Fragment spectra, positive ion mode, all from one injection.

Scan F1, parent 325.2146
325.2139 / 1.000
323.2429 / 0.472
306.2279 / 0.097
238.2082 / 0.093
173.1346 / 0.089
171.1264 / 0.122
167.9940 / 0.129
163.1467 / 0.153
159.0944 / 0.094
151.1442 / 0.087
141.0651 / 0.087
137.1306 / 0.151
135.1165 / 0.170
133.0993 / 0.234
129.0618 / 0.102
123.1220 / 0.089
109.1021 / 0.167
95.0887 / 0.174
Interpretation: Ion formula C20H30NaO2+; adduct and structure open. Another ion of the same compound would help confirm this. RT 422 s.

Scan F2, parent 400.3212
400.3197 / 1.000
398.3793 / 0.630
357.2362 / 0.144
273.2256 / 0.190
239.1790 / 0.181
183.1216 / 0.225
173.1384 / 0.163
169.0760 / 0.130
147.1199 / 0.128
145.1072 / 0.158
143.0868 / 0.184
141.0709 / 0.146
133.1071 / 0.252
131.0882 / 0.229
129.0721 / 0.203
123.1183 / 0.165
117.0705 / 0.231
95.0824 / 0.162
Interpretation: Small ions: 173.1384 C7H17N4O+, 145.1072 C5H13N4O+, 141.0709 C11H9+, 117.0705 C9H9+. RT 434 s.

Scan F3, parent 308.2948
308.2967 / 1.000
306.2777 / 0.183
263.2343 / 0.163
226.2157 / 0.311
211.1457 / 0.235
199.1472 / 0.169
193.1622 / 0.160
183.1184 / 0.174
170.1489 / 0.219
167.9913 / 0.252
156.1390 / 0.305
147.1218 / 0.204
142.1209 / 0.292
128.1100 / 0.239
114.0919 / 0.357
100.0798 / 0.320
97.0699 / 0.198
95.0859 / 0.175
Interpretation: Tentative composition C20H38NO+. Some main peaks are unassigned, so the spectrum may be mixed. RT 460 s.

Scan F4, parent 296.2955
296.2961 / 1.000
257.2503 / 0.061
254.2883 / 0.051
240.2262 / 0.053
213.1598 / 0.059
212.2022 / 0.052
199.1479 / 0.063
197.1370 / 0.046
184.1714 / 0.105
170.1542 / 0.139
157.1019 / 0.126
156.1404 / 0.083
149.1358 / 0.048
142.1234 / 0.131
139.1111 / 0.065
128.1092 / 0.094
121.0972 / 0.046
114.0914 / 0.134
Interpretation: Tentatively amylamine-C14:1, CCCCC=CCCCCCCCC(=O)NCCCCC or a related isomer (C19H37NO, [M+H]+). RT 466 s.

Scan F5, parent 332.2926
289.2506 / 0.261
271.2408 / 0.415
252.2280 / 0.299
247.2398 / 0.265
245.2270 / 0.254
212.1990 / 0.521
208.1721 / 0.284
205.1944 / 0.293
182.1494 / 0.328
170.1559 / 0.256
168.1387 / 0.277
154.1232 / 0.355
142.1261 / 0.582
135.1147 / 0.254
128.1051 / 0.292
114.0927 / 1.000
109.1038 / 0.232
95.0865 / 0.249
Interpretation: Small ions: 95.0865 C7H11+. RT 485 s.

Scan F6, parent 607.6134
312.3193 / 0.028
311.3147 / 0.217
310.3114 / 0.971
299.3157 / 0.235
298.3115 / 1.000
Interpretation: Candidate ion formulas, none certain: C39H79N2O2+, score 0.30. RT 491 s.

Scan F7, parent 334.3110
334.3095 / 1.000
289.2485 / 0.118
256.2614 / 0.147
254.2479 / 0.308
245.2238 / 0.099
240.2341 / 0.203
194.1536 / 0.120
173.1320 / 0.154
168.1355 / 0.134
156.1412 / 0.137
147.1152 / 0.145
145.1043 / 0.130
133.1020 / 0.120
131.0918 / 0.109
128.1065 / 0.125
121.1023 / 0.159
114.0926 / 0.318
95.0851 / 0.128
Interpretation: Tentative composition C22H40NO+. RT 491 s.

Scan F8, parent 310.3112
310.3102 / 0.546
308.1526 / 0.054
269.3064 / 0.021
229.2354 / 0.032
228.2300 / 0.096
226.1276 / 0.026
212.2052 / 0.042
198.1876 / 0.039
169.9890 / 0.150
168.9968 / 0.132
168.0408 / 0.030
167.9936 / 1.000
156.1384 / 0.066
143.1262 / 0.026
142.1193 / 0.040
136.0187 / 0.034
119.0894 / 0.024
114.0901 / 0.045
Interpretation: Ion formula C20H40NO+; adduct and structure open. This scan alone may not settle the call. Some main peaks are unassigned, so the spectrum may be mixed. RT 501 s.

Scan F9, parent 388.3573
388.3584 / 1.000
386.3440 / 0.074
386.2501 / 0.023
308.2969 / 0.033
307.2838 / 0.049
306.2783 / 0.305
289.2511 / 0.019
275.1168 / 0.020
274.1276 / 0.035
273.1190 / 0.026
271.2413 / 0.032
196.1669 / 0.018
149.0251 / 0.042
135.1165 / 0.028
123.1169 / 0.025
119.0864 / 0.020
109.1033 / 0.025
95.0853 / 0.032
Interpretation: Tentative composition C26H46NO+. RT 516 s.
Peak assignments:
  95.0853 C7H11+
  119.0864 C9H11+
  123.1169 C9H15+
  135.1165 C10H15+
  271.2413 C20H31+
  289.2511 C20H33O+ (C6H13N lost)
  306.2783 C20H36NO+ (C6H10 lost)
  308.2969 C20H38NO+ (C6H8 lost)
  388.3584 precursor
Structure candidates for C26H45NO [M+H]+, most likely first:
  CC(CCC(C)(C)N)C1CCC2C3CC=C4CC(O)CCC4(C)C3CCC12C 0.08
  25-Azacholesterol, CC(CCCN(C)C)C1CCC2C3CC=C4CC(O)CCC4(C)C3CCC12C 0.06
  CNC1CCC2C(=CCC3C2CCC2(C)C(C(C)CCC(C)(C)O)CCC32)C1 0.05
  CC(C)CCNC(C)C1CCC2C3CC=C4CC(O)CCC4(C)C3CCC12C 0.04
  CC(C)CCCN(C)C1CCC2C3CC=C4CC(O)CCC4(C)C3CCC21C 0.03
  not listed 0.74

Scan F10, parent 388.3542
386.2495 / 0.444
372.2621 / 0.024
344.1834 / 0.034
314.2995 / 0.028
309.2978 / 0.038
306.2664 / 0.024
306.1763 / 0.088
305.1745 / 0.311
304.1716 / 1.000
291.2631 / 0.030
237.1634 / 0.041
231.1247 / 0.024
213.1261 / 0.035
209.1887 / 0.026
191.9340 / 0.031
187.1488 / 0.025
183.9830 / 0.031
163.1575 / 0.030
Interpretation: Tentative composition C26H46NO+. This scan alone may not settle the call. Some main peaks are unassigned, so the spectrum may be mixed. RT 530 s.

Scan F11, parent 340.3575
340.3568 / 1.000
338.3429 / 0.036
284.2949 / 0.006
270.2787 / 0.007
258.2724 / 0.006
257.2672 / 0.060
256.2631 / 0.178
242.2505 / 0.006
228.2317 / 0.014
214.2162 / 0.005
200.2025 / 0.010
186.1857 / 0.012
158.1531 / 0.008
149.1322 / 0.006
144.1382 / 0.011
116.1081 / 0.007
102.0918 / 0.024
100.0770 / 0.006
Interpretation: Tentatively N-hexylhexadecanamide, CCCCCCCCCCCCCCCC(=O)NCCCCCC or a related isomer (C22H45NO, [M+H]+). RT 536 s.
Peak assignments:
  102.0918 C5H12NO+
  144.1382 C8H18NO+
  158.1531 C9H20NO+
  186.1857 C11H24NO+
  228.2317 C14H30NO+
  256.2631 C16H34NO+ (C6H12 lost)
  270.2787 C17H36NO+ (C5H10 lost)
  340.3568 precursor
Structure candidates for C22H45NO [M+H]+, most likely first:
  N-hexylhexadecanamide, CCCCCCCCCCCCCCCC(=O)NCCCCCC 0.65
  not listed 0.35

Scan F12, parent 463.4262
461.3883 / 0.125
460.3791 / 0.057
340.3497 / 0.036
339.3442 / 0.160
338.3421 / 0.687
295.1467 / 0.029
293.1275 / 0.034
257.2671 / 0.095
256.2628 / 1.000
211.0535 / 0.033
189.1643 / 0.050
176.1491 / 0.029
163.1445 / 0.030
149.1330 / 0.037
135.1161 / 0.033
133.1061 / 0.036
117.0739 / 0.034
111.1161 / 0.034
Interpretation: Tentative composition C29H55N2O2+. RT 550 s.
Peak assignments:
  189.1643 C14H21+
  256.2628 C16H34NO+
  338.3421 C22H44NO+
Structure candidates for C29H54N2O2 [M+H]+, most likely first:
  N-cyclohexyl-N-(cyclohexylcarbamoyl)hexadecanamide, CCCCCCCCCCCCCCCC(=O)N(C(=O)NC1CCCCC1)C1CCCCC1 0.31
  not listed 0.69

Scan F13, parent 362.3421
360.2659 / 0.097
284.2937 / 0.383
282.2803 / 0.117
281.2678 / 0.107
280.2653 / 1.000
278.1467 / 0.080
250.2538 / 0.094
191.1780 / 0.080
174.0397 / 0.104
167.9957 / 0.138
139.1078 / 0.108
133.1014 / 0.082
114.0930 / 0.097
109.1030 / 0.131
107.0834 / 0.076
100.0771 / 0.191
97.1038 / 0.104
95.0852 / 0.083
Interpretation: Tentative composition C24H44NO+. RT 555 s.
Peak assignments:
  95.0852 C7H11+
  133.1014 C10H13+
  191.1780 C14H23+
  250.2538 C17H32N+
  280.2653 C18H34NO+ (C6H10 lost)
  282.2803 C18H36NO+ (C6H8 lost)
  284.2937 C18H38NO+ (C6H6 lost)

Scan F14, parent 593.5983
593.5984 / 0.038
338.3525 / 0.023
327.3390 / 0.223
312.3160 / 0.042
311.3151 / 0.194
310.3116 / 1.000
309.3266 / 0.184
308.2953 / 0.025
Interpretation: Likely CCCCCCCCCCCCCCCCCC(=O)NCCNC(=O)CCCCCCCCCCCCCCCCC or a close isomer (C38H76N2O2, [M+H]+). RT 570 s.
Peak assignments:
  309.3266 C20H41N2+
  310.3116 C20H40NO+
  327.3390 C20H43N2O+
  593.5984 precursor
Structure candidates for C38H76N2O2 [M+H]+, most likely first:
  CCCCCCCCCCCCCCCCCC(=O)NCCNC(=O)CCCCCCCCCCCCCCCCC 0.75
  not listed 0.25

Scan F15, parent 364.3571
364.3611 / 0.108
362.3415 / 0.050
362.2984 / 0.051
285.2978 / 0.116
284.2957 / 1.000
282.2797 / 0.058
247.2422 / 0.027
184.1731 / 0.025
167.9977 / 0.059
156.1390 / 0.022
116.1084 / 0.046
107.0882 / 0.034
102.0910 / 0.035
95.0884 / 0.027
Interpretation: Candidate ion formulas, none certain: C24H46NO+, score 0.64. The first would be C24H45NO as [M+H]+. Under C24H46NO+: fragments: 284.2957 C18H38NO+, 282.2797 C18H36NO+. RT 570 s.

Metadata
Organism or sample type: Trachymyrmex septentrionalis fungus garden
Mass spectrometer: maXis
Sample: latitude and longitude as deposited: 35.88 N, 78.76 W; material: fungus garden; extract: dichloromethane-methanol 2:1; method: reverse phase C18, ESI positive, maXis Q-TOF
Project: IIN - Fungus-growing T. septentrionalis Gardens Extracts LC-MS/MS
Keywords: Trachymyrmex septentrionalis, Fungus-growing ants
